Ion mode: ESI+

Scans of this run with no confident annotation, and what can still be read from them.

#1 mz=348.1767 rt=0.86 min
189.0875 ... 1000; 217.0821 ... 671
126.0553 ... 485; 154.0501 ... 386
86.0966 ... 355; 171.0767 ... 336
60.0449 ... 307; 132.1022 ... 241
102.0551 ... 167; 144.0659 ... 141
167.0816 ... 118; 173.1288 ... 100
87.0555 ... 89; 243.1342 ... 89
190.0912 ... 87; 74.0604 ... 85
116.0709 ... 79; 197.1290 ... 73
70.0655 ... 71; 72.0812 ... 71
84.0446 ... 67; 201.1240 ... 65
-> [M+H]+ of C14H25N3O7; a weak lead is Ser-Glu-Ile, CCC(C)C(NC(=O)C(CCC(=O)O)NC(=O)C(N)CO)C(=O)O or something close to it. Class: Carboxylic acids and derivatives. (p = 0.52).
Peak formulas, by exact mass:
60.0449 C2H6NO+
70.0655 C4H8N+
72.0812 C4H10N+
74.0604 C3H8NO+
84.0446 C4H6NO+
86.0966 C5H12N+
87.0555 C3H7N2O+
102.0551 C4H8NO2+
116.0709 C5H10NO2+
126.0553 C6H8NO2+
132.1022 C6H14NO2+
144.0659 C6H10NO3+
154.0501 C7H8NO3+ loss of C7H18N2O4
167.0816 C8H11N2O2+ loss of C6H15NO5
171.0767 C7H11N2O3+ loss of C7H15NO4
173.1288 C8H17N2O2+ loss of C6H9NO5
189.0875 C7H13N2O4+ loss of C7H13NO3
197.1290 C10H17N2O2+ loss of C4H9NO5
201.1240 C9H17N2O3+ loss of C5H9NO4
217.0821 C8H13N2O5+ loss of C6H13NO2
243.1342 C11H19N2O4+ loss of C3H7NO3
Possible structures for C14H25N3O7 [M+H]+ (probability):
Ser-Glu-Leu, CC(C)CC(NC(=O)C(CCC(=O)O)NC(=O)C(N)CO)C(=O)O 0.24
Ser-Glu-Ile, CCC(C)C(NC(=O)C(CCC(=O)O)NC(=O)C(N)CO)C(=O)O 0.07
other 0.69

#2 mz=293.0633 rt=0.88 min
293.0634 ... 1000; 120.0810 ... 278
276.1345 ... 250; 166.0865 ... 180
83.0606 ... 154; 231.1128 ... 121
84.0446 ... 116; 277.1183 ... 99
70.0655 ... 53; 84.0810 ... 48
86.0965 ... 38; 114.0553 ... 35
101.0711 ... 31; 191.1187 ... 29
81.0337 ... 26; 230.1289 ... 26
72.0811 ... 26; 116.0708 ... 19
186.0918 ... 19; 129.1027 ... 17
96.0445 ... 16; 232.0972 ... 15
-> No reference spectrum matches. Formula: undetermined. By mass alone: 129.1027 C6H13N2O+, 116.0708 C5H10NO2+, 114.0553 C5H8NO2+, 101.0711 C4H9N2O+, 96.0445 C5H6NO+, 86.0965 C5H12N+, 84.0810 C5H10N+, 84.0446 C4H6NO+, 83.0606 C4H7N2+, 81.0337 C5H5O+, 72.0811 C4H10N+, 70.0655 C4H8N+. Commonly read as 84.0810 (lysine or pipecolate immonium), 84.0446 (glutamate or glutamine fragment), 70.0655 (proline immonium), though other structures fit.

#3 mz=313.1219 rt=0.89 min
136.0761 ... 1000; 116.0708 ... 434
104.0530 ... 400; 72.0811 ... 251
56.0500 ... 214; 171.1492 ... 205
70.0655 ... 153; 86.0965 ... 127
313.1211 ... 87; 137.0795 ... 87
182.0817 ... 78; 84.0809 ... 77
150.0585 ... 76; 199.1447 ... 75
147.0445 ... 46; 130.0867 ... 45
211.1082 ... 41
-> Likely Tyr-Met, CSCCC(NC(=O)C(N)Cc1ccc(O)cc1)C(=O)O or a close isomer (C14H20N2O4S, [M+H]+). Class: Carboxylic acids and derivatives. (p = 0.71).
Peak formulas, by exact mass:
56.0500 C3H6N+
70.0655 C4H8N+
72.0811 C4H10N+
84.0809 C5H10N+
86.0965 C5H12N+
104.0530 C4H10NS+
116.0708 C5H10NO2+ loss of C9H11NO2S
130.0867 C6H12NO2+ loss of C8H9NO2S
136.0761 C8H10NO+ loss of C6H11NO3S
147.0445 C9H7O2+ loss of C5H14N2O2S
150.0585 C5H12NO2S+ loss of C9H9NO2
182.0817 C9H12NO3+ loss of C5H9NOS
199.1447 C10H19N2O2+ loss of C4H2O2S
211.1082 C10H15N2O3+ loss of C4H6OS
313.1211 C14H21N2O4S+ precursor
Possible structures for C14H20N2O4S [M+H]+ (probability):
Tyr-Met, CSCCC(NC(=O)C(N)Cc1ccc(O)cc1)C(=O)O 0.71
Methionyl-tyrosine, CSCCC(N)C(=O)NC(Cc1ccc(O)cc1)C(=O)O 0.05
other 0.24

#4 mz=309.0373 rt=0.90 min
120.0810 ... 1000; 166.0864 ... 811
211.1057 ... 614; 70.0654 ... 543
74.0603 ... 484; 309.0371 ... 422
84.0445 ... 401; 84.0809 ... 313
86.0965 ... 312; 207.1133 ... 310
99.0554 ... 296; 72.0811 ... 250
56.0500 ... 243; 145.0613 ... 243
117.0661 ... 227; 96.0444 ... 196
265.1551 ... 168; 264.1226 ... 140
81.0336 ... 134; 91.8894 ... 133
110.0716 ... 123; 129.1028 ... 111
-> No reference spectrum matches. Formula: undetermined. By mass alone: 145.0613 C5H9N2O3+, 117.0661 C4H9N2O2+, 99.0554 C4H7N2O+, 96.0444 C5H6NO+, 86.0965 C5H12N+, 84.0809 C5H10N+, 84.0445 C4H6NO+, 81.0336 C5H5O+, 74.0603 C3H8NO+, 72.0811 C4H10N+, 70.0654 C4H8N+, 56.0500 C3H6N+. Commonly read as 86.0965 (leucine or isoleucine immonium), 84.0809 (lysine or pipecolate immonium), 84.0445 (glutamate or glutamine fragment), though other structures fit.

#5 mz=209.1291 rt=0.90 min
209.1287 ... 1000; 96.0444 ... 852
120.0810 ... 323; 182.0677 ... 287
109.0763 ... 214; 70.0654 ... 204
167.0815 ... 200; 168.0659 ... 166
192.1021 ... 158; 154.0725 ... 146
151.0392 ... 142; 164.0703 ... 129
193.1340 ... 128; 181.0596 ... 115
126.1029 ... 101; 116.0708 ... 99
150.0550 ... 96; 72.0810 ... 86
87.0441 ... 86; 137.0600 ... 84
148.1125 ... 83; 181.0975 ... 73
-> Tentative composition C11H17N2O2+. A better scan would help confirm this. (p = 0.87).
Peak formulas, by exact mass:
70.0654 C4H8N+ loss of C7H9NO2
72.0810 C4H10N+ loss of C7H7NO2
87.0441 C4H7O2+ loss of C7H10N2
96.0444 C5H6NO+ loss of C6H11NO
109.0763 C6H9N2+ loss of C5H8O2
116.0708 C5H10NO2+ loss of C6H7N
120.0810 C8H10N+ loss of C3H7NO2
137.0600 C8H9O2+ loss of C3H8N2
148.1125 C10H14N+ loss of CH3NO2
150.0550 C8H8NO2+ loss of C3H9N
164.0703 C9H10NO2+ loss of C2H7N
167.0815 C8H11N2O2+ loss of C3H6
181.0975 C9H13N2O2+ loss of C2H4
192.1021 C11H14NO2+ loss of NH3
209.1287 C11H17N2O2+ precursor

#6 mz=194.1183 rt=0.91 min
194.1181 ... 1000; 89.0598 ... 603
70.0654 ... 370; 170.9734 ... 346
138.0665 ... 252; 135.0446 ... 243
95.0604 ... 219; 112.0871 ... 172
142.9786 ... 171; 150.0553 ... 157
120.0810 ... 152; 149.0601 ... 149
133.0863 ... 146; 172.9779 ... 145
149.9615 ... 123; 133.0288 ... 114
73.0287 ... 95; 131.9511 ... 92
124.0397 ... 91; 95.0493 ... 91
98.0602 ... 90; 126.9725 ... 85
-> Tentative composition C11H16NO2+. A better scan would help confirm this. (p = 0.79).
Peak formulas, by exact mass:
70.0654 C4H8N+ loss of C7H8O2
73.0287 C3H5O2+ loss of C8H11N
95.0493 C6H7O+ loss of C5H9NO
98.0602 C5H8NO+ loss of C6H8O
120.0810 C8H10N+ loss of C3H6O2
124.0397 C6H6NO2+ loss of C5H10
135.0446 C8H7O2+ loss of C3H9N
149.0601 C9H9O2+ loss of C2H7N
150.0553 C8H8NO2+ loss of C3H8
194.1181 C11H16NO2+ precursor

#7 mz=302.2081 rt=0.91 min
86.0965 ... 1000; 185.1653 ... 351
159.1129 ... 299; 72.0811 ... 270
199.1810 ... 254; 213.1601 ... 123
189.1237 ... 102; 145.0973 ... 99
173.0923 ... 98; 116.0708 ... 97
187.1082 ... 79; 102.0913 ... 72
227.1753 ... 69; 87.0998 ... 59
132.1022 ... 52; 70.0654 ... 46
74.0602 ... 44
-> [M+H]+ of C14H27N3O4; a weak lead is Val-Ala-Ile, CCC(C)C(NC(=O)C(C)NC(=O)C(N)C(C)C)C(=O)O or something close to it. Class: Polypeptides. (p = 0.51).
Peak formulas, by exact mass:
70.0654 C4H8N+
72.0811 C4H10N+
74.0602 C3H8NO+
86.0965 C5H12N+
102.0913 C5H12NO+
116.0708 C5H10NO2+ loss of C9H18N2O2
132.1022 C6H14NO2+ loss of C8H14N2O2
145.0973 C6H13N2O2+ loss of C8H15NO2
159.1129 C7H15N2O2+ loss of C7H13NO2
173.0923 C7H13N2O3+ loss of C7H15NO
185.1653 C10H21N2O+ loss of C4H7NO3
187.1082 C8H15N2O3+ loss of C6H13NO
189.1237 C8H17N2O3+ loss of C6H11NO
199.1810 C11H23N2O+ loss of C3H5NO3
213.1601 C11H21N2O2+ loss of C3H7NO2
227.1753 C12H23N2O2+ loss of C2H5NO2

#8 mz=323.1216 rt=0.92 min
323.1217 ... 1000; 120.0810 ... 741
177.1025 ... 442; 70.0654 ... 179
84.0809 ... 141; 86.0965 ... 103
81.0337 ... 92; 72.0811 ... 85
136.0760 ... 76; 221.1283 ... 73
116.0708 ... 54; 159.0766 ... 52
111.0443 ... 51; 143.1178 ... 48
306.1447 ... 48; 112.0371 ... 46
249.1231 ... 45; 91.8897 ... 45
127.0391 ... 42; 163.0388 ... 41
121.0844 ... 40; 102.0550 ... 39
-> Tentative composition C13H20N2NaO6+. This ion alone may not settle the call. (p = 0.52).
Peak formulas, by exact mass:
70.0654 C4H8N+
72.0811 C4H10N+
81.0337 C5H5O+
84.0809 C5H10N+
86.0965 C5H12N+
102.0550 C4H8NO2+
111.0443 C6H7O2+
112.0371 C3H7NNaO2+
116.0708 C5H10NO2+
120.0810 C8H10N+
127.0391 C6H7O3+ loss of C7H13N2NaO3
136.0760 C8H10NO+ loss of C5H10NNaO5
143.1178 C7H15N2O+ loss of C6H5NaO5
159.0766 C6H11N2O3+ loss of C7H9NaO3
163.0388 C9H7O3+ loss of C4H13N2NaO3
177.1025 C10H13N2O+ loss of C3H7NaO5
221.1283 C12H17N2O2+ loss of CH3NaO4
249.1231 C13H17N2O3+ loss of H3NaO3
323.1217 C13H20N2NaO6+ precursor

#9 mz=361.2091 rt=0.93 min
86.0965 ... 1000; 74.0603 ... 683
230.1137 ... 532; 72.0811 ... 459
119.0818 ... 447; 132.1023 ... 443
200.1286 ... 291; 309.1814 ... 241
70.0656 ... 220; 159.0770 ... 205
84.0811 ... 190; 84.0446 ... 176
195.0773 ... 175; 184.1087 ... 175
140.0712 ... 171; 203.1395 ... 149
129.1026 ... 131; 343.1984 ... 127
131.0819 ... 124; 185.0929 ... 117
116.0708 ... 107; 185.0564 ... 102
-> [M+H]+ of C15H28N4O6; a weak lead is Thr-Gln-Ile, CCC(C)C(NC(=O)C(CCC(N)=O)NC(=O)C(N)C(C)O)C(=O)O or something close to it. (p = 0.51).
Peak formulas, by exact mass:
70.0656 C4H8N+
72.0811 C4H10N+
74.0603 C3H8NO+
84.0446 C4H6NO+
84.0811 C5H10N+
86.0965 C5H12N+
116.0708 C5H10NO2+
119.0818 C4H11N2O2+
129.1026 C6H13N2O+
131.0819 C5H11N2O2+
132.1023 C6H14NO2+
140.0712 C7H10NO2+
159.0770 C6H11N2O3+
184.1087 C8H14N3O2+ loss of C7H15NO4
185.0564 C7H9N2O4+ loss of C8H20N2O2
185.0929 C8H13N2O3+ loss of C7H16N2O3
195.0773 C9H11N2O3+ loss of C6H18N2O3
200.1286 C10H18NO3+ loss of C5H11N3O3
203.1395 C9H19N2O3+ loss of C6H10N2O3
230.1137 C9H16N3O4+ loss of C6H13NO2
343.1984 C15H27N4O5+ loss of H2O
Possible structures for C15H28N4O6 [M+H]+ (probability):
Thr-Gln-Leu, CC(C)CC(NC(=O)C(CCC(N)=O)NC(=O)C(N)C(C)O)C(=O)O 0.17
Thr-Gln-Ile, CCC(C)C(NC(=O)C(CCC(N)=O)NC(=O)C(N)C(C)O)C(=O)O 0.09
other 0.74

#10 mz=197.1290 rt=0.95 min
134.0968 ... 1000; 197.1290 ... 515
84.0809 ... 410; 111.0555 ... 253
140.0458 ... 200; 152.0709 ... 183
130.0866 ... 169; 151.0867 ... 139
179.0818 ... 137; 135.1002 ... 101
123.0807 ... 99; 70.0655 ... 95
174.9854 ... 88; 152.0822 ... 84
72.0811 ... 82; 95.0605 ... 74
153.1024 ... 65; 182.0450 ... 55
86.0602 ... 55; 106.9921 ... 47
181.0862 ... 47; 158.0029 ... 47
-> Tentatively alpha-Amino-1H-pyrrole-1-hexanoic acid, NC(CCCCn1cccc1)C(=O)O (C10H16N2O2, [M+H]+). Class: Carboxylic acids and derivatives. (p = 0.62).
Peak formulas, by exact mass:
70.0655 C4H8N+ loss of C6H9NO2
72.0811 C4H10N+ loss of C6H7NO2
84.0809 C5H10N+ loss of C5H7NO2
86.0602 C4H8NO+ loss of C6H9NO
95.0605 C5H7N2+ loss of C5H10O2
111.0555 C5H7N2O+ loss of C5H10O
123.0807 C8H11O+ loss of C2H6N2O
130.0866 C6H12NO2+ loss of C4H5N
134.0968 C9H12N+ loss of CH5NO2
151.0867 C8H11N2O+ loss of C2H6O
152.0709 C8H10NO2+ loss of C2H7N
153.1024 C8H13N2O+ loss of C2H4O
197.1290 C10H17N2O2+ precursor
Possible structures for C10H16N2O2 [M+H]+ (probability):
alpha-Amino-1H-pyrrole-1-hexanoic acid, NC(CCCCn1cccc1)C(=O)O 0.62
other 0.38

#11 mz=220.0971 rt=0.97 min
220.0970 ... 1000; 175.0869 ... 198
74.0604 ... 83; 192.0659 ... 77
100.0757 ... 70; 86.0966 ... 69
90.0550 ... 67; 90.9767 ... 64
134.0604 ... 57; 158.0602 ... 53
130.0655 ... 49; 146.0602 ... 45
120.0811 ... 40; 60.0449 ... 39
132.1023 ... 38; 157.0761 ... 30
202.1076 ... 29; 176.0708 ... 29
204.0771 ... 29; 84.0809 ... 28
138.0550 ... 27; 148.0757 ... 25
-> Tentative composition C12H14NO3+. A better scan would help confirm this. (p = 0.85).
Peak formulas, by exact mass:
60.0449 C2H6NO+ loss of C10H8O2
74.0604 C3H8NO+ loss of C9H6O2
84.0809 C5H10N+ loss of C7H4O3
90.0550 C3H8NO2+ loss of C9H6O
100.0757 C5H10NO+ loss of C7H4O2
120.0811 C8H10N+ loss of C4H4O3
130.0655 C9H8N+ loss of C3H6O3
134.0604 C8H8NO+ loss of C4H6O2
138.0550 C7H8NO2+ loss of C5H6O
146.0602 C9H8NO+ loss of C3H6O2
148.0757 C9H10NO+ loss of C3H4O2
158.0602 C10H8NO+ loss of C2H6O2
176.0708 C10H10NO2+ loss of C2H4O
192.0659 C10H10NO3+ loss of C2H4
220.0970 C12H14NO3+ precursor

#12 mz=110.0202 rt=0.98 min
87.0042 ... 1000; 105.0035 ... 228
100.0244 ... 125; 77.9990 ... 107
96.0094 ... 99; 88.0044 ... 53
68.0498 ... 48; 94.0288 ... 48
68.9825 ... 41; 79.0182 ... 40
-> Probably not a sample metabolite as such: magnesium adduct ion, MgC2H4N3O+. (p = 0.91)

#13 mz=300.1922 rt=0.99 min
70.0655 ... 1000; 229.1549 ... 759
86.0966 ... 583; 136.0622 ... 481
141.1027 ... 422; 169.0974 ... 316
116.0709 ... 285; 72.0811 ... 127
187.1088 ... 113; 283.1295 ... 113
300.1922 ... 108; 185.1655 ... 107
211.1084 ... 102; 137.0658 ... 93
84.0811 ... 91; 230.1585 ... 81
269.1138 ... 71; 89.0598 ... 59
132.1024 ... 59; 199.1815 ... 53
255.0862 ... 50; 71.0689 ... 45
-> [M+H]+ of C14H25N3O4; a weak lead is Ala-Pro-Ile, CCC(C)C(NC(=O)C1CCCN1C(=O)C(C)N)C(=O)O or something close to it. (p = 0.51).
Peak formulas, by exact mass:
70.0655 C4H8N+
72.0811 C4H10N+
84.0811 C5H10N+
86.0966 C5H12N+
116.0709 C5H10NO2+ loss of C9H16N2O2
132.1024 C6H14NO2+ loss of C8H12N2O2
141.1027 C7H13N2O+ loss of C7H13NO3
169.0974 C8H13N2O2+ loss of C6H13NO2
185.1655 C10H21N2O+ loss of C4H5NO3
187.1088 C8H15N2O3+ loss of C6H11NO
199.1815 C11H23N2O+ loss of C3H3NO3
211.1084 C10H15N2O3+ loss of C4H11NO
229.1549 C11H21N2O3+ loss of C3H5NO
300.1922 C14H26N3O4+ precursor
Possible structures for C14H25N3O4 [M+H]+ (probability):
Ala-Pro-Ile, CCC(C)C(NC(=O)C1CCCN1C(=O)C(C)N)C(=O)O 0.10
Ala-Pro-Leu, CC(C)CC(NC(=O)C1CCCN1C(=O)C(C)N)C(=O)O 0.05
other 0.85

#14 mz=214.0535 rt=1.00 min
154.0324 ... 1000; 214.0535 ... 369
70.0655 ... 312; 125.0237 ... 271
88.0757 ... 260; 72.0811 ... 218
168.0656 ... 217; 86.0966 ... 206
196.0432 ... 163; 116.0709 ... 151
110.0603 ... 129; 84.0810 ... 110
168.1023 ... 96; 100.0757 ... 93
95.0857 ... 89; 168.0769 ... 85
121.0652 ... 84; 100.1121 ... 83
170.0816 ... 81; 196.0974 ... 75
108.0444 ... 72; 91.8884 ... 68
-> Tentative composition C9H12NO3S+. This spectrum alone may not be enough to confirm it. (p = 0.81).
Peak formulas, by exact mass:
70.0655 C4H8N+ loss of C5H4O3S
84.0810 C5H10N+ loss of C4H2O3S
95.0857 C7H11+ loss of C2HNO3S
100.0757 C5H10NO+ loss of C4H2O2S
108.0444 C6H6NO+ loss of C3H6O2S
110.0603 C6H8NO+ loss of C3H4O2S
116.0709 C5H10NO2+ loss of C4H2OS
121.0652 C8H9O+ loss of CH3NO2S
125.0237 C6H5O3+ loss of C3H7NS
154.0324 C7H8NOS+ loss of C2H4O2
168.0656 C8H10NO3+ loss of CH2S
170.0816 C8H12NO3+ loss of CS
196.0432 C9H10NO2S+ loss of H2O
214.0535 C9H12NO3S+ precursor
Possible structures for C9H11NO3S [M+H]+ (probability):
N-(4-hydroxy-3-methylsulfinylphenyl)acetamide, CC(=O)Nc1ccc(O)c(S(C)=O)c1 0.46
other 0.54

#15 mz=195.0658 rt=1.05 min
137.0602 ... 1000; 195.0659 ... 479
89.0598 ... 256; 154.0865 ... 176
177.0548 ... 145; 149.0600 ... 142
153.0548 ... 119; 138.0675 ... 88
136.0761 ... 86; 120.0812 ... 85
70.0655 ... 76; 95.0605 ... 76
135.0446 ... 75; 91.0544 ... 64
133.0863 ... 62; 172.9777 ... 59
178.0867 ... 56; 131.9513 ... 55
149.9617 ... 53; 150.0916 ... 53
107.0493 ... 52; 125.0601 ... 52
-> Likely formula C10H10O4 ([M+H]+, ion C10H11O4+). (p = 0.84).
Peak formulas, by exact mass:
91.0544 C7H7+ loss of C3H4O4
107.0493 C7H7O+ loss of C3H4O3
125.0601 C7H9O2+ loss of C3H2O2
135.0446 C8H7O2+ loss of C2H4O2
137.0602 C8H9O2+ loss of C2H2O2
149.0600 C9H9O2+ loss of CH2O2
153.0548 C8H9O3+ loss of C2H2O
177.0548 C10H9O3+ loss of H2O
195.0659 C10H11O4+ precursor
